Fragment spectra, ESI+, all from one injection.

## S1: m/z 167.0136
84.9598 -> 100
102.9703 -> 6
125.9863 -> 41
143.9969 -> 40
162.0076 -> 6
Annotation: Likely inorganic or metal-containing ion. It comes off at 7 s.

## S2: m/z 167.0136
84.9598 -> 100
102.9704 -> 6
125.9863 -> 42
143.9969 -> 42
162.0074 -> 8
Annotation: Likely inorganic or metal-containing ion. It comes off at 60 s.

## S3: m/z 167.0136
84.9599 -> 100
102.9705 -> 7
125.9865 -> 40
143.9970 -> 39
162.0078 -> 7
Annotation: Likely inorganic or metal-containing ion. It comes off at 62 s.

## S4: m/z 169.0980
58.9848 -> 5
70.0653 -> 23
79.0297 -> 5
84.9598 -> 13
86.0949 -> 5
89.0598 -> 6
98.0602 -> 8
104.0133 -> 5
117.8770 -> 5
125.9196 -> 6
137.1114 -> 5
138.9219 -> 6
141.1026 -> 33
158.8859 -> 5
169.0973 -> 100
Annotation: C8H13N2O2+; most likely C8H12N2O2 as [M+H]+. No structure assigned. It comes off at 80 s.
Peak formulas, by exact mass: 169.0973 C8H13N2O2+ precursor; 141.1026 C7H13N2O+ (loss of CO); 98.0602 C5H8NO+ (loss of C3H5NO); 79.0297 C4H3N2+ (loss of C4H10O2); 70.0653 C4H8N+ (loss of C4H5NO2)
Possible structures for C8H12N2O2 [M+H]+ (probability): Cyclo(-Ala-Pro), CC1N=C(O)C2CCCN2C1=O: 46%; O=CN1CCN2C(=O)CCC2C1: 6%; not listed: 48%

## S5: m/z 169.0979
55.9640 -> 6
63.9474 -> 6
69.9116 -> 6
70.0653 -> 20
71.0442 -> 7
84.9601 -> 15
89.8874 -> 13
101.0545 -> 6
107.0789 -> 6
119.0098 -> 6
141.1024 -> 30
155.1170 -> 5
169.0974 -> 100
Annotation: C8H13N2O2+; most likely C8H12N2O2 as [M+H]+. No structure assigned. It comes off at 86 s.

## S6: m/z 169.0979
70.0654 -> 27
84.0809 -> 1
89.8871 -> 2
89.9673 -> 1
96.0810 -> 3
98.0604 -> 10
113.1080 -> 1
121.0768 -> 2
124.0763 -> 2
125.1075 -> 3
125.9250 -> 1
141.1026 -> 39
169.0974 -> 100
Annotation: Tentatively Cyclo(-Ala-Pro), CC1N=C(O)C2CCCN2C1=O (C8H12N2O2, [M+H]+). Class: Carboxylic acids and derivatives. It comes off at 115 s.
Peak formulas, by exact mass: 169.0974 C8H13N2O2+ precursor; 141.1026 C7H13N2O+ (loss of CO); 125.1075 C7H13N2+ (loss of CO2); 124.0763 C7H10NO+ (loss of CH3NO); 121.0768 C7H9N2+ (loss of CH4O2); 98.0604 C5H8NO+ (loss of C3H5NO); 96.0810 C6H10N+ (loss of C2H3NO2); 70.0654 C4H8N+ (loss of C4H5NO2)
Possible structures for C8H12N2O2 [M+H]+ (probability): Cyclo(-Ala-Pro), CC1N=C(O)C2CCCN2C1=O: 67%; CC1C(=O)NC(=O)C2CCCN12: 3%; not listed: 30%

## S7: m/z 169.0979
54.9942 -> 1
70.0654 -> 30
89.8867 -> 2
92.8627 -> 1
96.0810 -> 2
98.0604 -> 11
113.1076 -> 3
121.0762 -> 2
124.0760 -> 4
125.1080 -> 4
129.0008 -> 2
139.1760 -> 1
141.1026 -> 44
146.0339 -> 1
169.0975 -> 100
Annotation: Tentatively Cyclo(-Ala-Pro), CC1N=C(O)C2CCCN2C1=O (C8H12N2O2, [M+H]+). It comes off at 116 s.
Peak formulas, by exact mass: 169.0975 C8H13N2O2+ precursor; 141.1026 C7H13N2O+ (loss of CO); 125.1080 C7H13N2+ (loss of CO2); 124.0760 C7H10NO+ (loss of CH3NO); 121.0762 C7H9N2+ (loss of CH4O2); 113.1076 C6H13N2+ (loss of C2O2); 98.0604 C5H8NO+ (loss of C3H5NO); 96.0810 C6H10N+ (loss of C2H3NO2); 70.0654 C4H8N+ (loss of C4H5NO2)
Possible structures for C8H12N2O2 [M+H]+ (probability): Cyclo(-Ala-Pro), CC1N=C(O)C2CCCN2C1=O: 68%; CC1C(=O)NC(=O)C2CCCN12: 3%; not listed: 29%

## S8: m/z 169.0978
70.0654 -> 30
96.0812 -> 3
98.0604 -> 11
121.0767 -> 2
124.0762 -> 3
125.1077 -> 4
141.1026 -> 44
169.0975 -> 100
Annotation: Tentatively Cyclo(-Ala-Pro), CC1N=C(O)C2CCCN2C1=O (C8H12N2O2, [M+H]+). Class: Carboxylic acids and derivatives. It comes off at 118 s.
Peak formulas, by exact mass: 169.0975 C8H13N2O2+ precursor; 141.1026 C7H13N2O+ (loss of CO); 125.1077 C7H13N2+ (loss of CO2); 124.0762 C7H10NO+ (loss of CH3NO); 98.0604 C5H8NO+ (loss of C3H5NO); 96.0812 C6H10N+ (loss of C2H3NO2); 70.0654 C4H8N+ (loss of C4H5NO2)
Possible structures for C8H12N2O2 [M+H]+ (probability): Cyclo(-Ala-Pro), CC1N=C(O)C2CCCN2C1=O: 68%; CC1C(=O)NC(=O)C2CCCN12: 3%; not listed: 29%

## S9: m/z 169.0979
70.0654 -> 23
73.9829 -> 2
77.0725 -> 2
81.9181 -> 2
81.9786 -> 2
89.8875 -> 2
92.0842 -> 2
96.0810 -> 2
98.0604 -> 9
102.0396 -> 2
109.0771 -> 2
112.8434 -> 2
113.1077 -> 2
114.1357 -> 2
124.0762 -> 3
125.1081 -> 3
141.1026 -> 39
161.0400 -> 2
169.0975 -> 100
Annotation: Tentatively Cyclo(-Ala-Pro), CC1N=C(O)C2CCCN2C1=O (C8H12N2O2, [M+H]+). It comes off at 121 s.
Peak formulas, by exact mass: 169.0975 C8H13N2O2+ precursor; 141.1026 C7H13N2O+ (loss of CO); 125.1081 C7H13N2+ (loss of CO2); 124.0762 C7H10NO+ (loss of CH3NO); 113.1077 C6H13N2+ (loss of C2O2); 109.0771 C6H9N2+ (loss of C2H4O2); 98.0604 C5H8NO+ (loss of C3H5NO); 96.0810 C6H10N+ (loss of C2H3NO2); 70.0654 C4H8N+ (loss of C4H5NO2)
Possible structures for C8H12N2O2 [M+H]+ (probability): Cyclo(-Ala-Pro), CC1N=C(O)C2CCCN2C1=O: 67%; CC1C(=O)NC(=O)C2CCCN12: 3%; not listed: 30%

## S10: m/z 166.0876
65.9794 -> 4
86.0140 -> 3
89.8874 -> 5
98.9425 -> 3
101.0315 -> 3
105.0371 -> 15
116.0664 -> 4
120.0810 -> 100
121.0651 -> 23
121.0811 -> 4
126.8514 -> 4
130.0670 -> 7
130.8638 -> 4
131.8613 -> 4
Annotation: Tentatively Phenylalanine, NC(Cc1ccccc1)C(=O)O (C9H11NO2, [M+H]+). This scan alone may not settle the call. It comes off at 135 s.
Peak formulas, by exact mass: 121.0651 C8H9O+ (loss of CH3NO); 120.0810 C8H10N+ (loss of CH2O2)
Possible structures for C9H11NO2 [M+H]+ (probability): Phenylalanine, NC(Cc1ccccc1)C(=O)O: 53%; not listed: 47%

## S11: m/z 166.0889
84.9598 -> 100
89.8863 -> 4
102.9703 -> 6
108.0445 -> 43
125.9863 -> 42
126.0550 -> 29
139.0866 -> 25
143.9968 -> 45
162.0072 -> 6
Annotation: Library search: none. No formula scored well. It comes off at 151 s.

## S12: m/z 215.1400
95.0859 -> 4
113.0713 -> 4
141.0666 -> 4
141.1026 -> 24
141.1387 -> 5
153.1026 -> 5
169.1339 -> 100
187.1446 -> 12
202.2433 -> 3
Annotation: Best ion formula, uncertain: C10H19N2O3+. It comes off at 170 s.
Peak formulas, by exact mass: 187.1446 C9H19N2O2+ (loss of CO); 169.1339 C9H17N2O+ (loss of CH2O2); 153.1026 C8H13N2O+ (loss of C2H6O2); 141.1387 C8H17N2+ (loss of C2H2O3); 141.1026 C7H13N2O+ (loss of C3H6O2); 95.0859 C7H11+ (loss of C3H8N2O3)
Possible structures for C10H18N2O3 [M+H]+ (probability): Dethiobiotin, CC1NC(=O)NC1CCCCCC(=O)O: 8%; 3-butan-2-yl-6-(1-hydroxyethyl)piperazine-2,5-dione, CCC(C)C1NC(=O)C(C(C)O)NC1=O (in silico): 6%; CC(C)CC1NC(=O)C(C(C)O)NC1=O: 4%; not listed: 82%

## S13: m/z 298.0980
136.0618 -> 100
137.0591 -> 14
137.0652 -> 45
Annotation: [M+H]+ of C11H15N5O3S, probably 5'-methylthioadenosine, CSCC1OC(n2cnc3c(N)ncnc32)C(O)C1O. It comes off at 184 s.
Peak formulas, by exact mass: 136.0618 C5H6N5+ protonated adenine
Possible structures for C11H15N5O3S [M+H]+ (probability): 5'-methylthioadenosine, CSCC1OC(n2cnc3c(N)ncnc32)C(O)C1O: 90%; not listed: 10%

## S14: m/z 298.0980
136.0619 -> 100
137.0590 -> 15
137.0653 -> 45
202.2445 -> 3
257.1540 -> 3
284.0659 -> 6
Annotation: [M+H]+ of C11H15N5O3S, probably 5'-methylthioadenosine, CSCC1OC(n2cnc3c(N)ncnc32)C(O)C1O. Class: 5'-deoxyribonucleosides. This scan alone may not settle the call. It comes off at 187 s.
Peak formulas, by exact mass: 136.0619 C5H6N5+ protonated adenine
Possible structures for C11H15N5O3S [M+H]+ (probability): 5'-methylthioadenosine, CSCC1OC(n2cnc3c(N)ncnc32)C(O)C1O: 89%; not listed: 11%

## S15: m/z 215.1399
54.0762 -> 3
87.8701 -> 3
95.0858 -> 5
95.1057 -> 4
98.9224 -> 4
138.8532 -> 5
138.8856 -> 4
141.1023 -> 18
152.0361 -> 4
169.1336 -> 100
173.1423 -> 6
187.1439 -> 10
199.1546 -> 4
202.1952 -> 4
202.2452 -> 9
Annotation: Best ion formula, uncertain: C10H19N2O3+. This spectrum alone may not be enough to confirm it. It comes off at 194 s.
Peak formulas, by exact mass: 187.1439 C9H19N2O2+ (loss of CO); 169.1336 C9H17N2O+ (loss of CH2O2); 141.1023 C7H13N2O+ (loss of C3H6O2); 95.0858 C7H11+ (loss of C3H8N2O3)
Possible structures for C10H18N2O3 [M+H]+ (probability): CC(C)CC1NC(=O)C(C(C)O)NC1=O: 12%; 3-butan-2-yl-6-(1-hydroxyethyl)piperazine-2,5-dione, CCC(C)C1NC(=O)C(C(C)O)NC1=O (in silico): 3%; not listed: 85%

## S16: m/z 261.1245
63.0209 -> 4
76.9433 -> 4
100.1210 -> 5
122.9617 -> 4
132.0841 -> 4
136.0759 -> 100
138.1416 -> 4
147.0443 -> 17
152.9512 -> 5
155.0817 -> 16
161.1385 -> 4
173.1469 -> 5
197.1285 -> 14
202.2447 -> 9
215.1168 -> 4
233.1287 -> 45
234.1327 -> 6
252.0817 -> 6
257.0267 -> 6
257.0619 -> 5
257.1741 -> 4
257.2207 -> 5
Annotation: C14H17N2O3+; most likely C14H16N2O3 as [M+H]+. No structure assigned. This scan alone may not settle the call. It comes off at 229 s.
Peak formulas, by exact mass: 233.1287 C13H17N2O2+ (loss of CO); 155.0817 C7H11N2O2+ (loss of C7H6O); 147.0443 C9H7O2+ (loss of C5H10N2O); 136.0759 C8H10NO+ (loss of C6H7NO2)
Possible structures for C14H16N2O3 [M+H]+ (probability): cyclo(tyrosyl-prolyl), O=C1NC(Cc2ccc(O)cc2)C(=O)N2CCCC12: 23%; not listed: 77%

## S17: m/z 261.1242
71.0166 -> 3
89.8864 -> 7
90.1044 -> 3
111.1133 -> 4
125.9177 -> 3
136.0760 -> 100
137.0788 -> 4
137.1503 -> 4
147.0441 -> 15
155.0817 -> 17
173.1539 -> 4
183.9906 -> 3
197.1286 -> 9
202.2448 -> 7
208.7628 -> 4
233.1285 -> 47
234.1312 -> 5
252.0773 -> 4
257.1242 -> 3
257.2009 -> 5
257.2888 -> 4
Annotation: C14H17N2O3+; most likely C14H16N2O3 as [M+H]+. No structure assigned. This scan alone may not settle the call. It comes off at 233 s.
Peak formulas, by exact mass: 233.1285 C13H17N2O2+ (loss of CO); 155.0817 C7H11N2O2+ (loss of C7H6O); 147.0441 C9H7O2+ (loss of C5H10N2O); 136.0760 C8H10NO+ (loss of C6H7NO2)
Possible structures for C14H16N2O3 [M+H]+ (probability): cyclo(tyrosyl-prolyl), O=C1NC(Cc2ccc(O)cc2)C(=O)N2CCCC12: 23%; not listed: 77%

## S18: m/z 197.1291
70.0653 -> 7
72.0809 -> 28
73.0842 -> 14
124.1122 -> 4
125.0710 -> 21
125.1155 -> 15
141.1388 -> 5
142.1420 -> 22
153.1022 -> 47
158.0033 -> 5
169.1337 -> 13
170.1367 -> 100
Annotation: Best ion formula, uncertain: C10H17N2O2+. Some main peaks are unassigned, so the spectrum may be mixed. It comes off at 257 s.

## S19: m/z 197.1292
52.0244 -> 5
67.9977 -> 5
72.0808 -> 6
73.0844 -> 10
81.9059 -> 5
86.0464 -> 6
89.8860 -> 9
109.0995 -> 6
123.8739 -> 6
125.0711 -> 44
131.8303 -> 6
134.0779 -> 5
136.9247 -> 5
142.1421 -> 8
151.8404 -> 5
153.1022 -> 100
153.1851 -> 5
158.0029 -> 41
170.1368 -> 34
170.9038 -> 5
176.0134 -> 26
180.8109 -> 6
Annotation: Best ion formula, uncertain: C10H17N2O2+. It comes off at 271 s.
Peak formulas, by exact mass: 153.1022 C8H13N2O+ (loss of C2H4O); 125.0711 C6H9N2O+ (loss of C4H8O); 72.0808 C4H10N+ (loss of C6H7NO2)

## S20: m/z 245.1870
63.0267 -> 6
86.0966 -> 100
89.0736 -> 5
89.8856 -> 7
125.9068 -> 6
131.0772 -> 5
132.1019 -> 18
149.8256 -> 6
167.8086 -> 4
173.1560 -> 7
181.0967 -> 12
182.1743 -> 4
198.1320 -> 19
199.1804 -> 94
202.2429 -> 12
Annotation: C12H25N2O3+; most likely C12H24N2O3 as [M+H]+. No structure assigned. Class: Carboxylic acids and derivatives. This scan alone may not settle the call. It comes off at 277 s.
Peak formulas, by exact mass: 199.1804 C11H23N2O+ (loss of CH2O2); 132.1019 C6H14NO2+ (loss of C6H11NO); 86.0966 C5H12N+ (loss of C7H13NO3)

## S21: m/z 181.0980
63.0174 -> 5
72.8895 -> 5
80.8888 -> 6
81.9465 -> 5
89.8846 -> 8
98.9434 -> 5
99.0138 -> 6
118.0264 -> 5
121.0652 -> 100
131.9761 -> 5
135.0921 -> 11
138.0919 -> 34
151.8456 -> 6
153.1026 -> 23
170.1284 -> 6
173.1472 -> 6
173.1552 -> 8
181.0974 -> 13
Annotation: Best ion formula, uncertain: C9H13N2O2+. This spectrum alone may not be enough to confirm it. It comes off at 300 s.
Peak formulas, by exact mass: 181.0974 C9H13N2O2+ precursor; 153.1026 C8H13N2O+ (loss of CO); 138.0919 C8H12NO+ (loss of HNCO); 135.0921 C8H11N2+ (loss of CH2O2); 121.0652 C8H9O+ (loss of CH4N2O)

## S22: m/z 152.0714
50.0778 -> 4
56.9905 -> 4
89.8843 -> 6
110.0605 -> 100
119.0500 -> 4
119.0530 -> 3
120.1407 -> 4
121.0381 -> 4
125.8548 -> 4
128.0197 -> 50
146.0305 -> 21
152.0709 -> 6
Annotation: C8H10NO2+; most likely C8H9NO2 as [M+H]+. No structure assigned. It comes off at 312 s.
Peak formulas, by exact mass: 152.0709 C8H10NO2+ precursor; 110.0605 C6H8NO+ (loss of C2H2O)
Possible structures for C8H9NO2 [M+H]+ (probability): Acetaminophen, CC(=O)Nc1ccc(O)cc1: 13%; 3-Acetamidophenol, CC(=O)Nc1cccc(O)c1: 3%; not listed: 84%

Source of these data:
Source given for the study: Actinobacteria
Study design: Actinobacteria isolated from ancient polar environments were cultured and their extracts profiled by LC-MS to assess specialized metabolite potential. Each isolate has two runs, and the study compares metabolite profiles across isolates and taxa.
Data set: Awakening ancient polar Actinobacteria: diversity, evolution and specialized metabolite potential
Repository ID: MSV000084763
